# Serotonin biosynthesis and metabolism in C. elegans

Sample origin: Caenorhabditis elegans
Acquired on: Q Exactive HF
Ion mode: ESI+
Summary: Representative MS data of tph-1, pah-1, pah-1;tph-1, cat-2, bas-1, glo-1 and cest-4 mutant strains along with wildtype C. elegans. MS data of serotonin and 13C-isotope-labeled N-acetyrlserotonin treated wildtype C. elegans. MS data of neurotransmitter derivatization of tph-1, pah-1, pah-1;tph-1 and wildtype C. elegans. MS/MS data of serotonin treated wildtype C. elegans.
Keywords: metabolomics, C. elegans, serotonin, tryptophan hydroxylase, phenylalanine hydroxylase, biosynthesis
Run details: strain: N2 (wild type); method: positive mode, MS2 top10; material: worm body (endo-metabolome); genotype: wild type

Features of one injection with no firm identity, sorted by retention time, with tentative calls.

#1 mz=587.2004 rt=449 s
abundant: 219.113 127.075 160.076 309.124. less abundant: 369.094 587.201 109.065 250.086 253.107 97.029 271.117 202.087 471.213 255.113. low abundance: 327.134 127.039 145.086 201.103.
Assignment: Low-mass fragments fit 145.086 C7H13O3+, 127.075 C7H11O2+, 127.039 C6H7O3+, 109.065 C7H9O+, 97.029 C5H5O2+. Candidate ion formulas, none certain: C32H31N2O9+ (score 0.23, explains 94%).

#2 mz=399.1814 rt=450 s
abundant: 399.181 [precursor] 160.076 [C10H10NO+] 240.113 [C14H14N3O+]. low abundance: 200.107 [C13H14NO+] 186.092 [C12H12NO+] 227.131 226.123.
Assignment: Ion C24H23N4O2+, likely [M+H]+ of C24H22N4O2; structure open.

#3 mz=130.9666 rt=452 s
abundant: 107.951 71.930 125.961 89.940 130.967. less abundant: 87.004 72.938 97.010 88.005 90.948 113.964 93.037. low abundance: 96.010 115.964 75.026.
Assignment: Likely iron adduct ion: FeC2H5NO2+.
